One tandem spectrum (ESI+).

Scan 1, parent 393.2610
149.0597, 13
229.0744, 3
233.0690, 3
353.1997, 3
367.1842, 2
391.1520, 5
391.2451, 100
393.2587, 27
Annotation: Ranked ion formulas (unconfirmed): C23H37O5+, score 0.09. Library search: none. RT = 6.3 min

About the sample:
Species: Homo sapiens
Acquired on: maXis
Preparation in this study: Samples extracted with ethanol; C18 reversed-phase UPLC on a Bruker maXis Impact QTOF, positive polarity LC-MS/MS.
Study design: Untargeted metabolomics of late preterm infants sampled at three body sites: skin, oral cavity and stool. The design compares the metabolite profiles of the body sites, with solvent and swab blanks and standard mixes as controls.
This injection: material: skin swab; clinical group: healthy late preterm infant; method: C18 RP-UPLC maXis Impact positive mode
Accession: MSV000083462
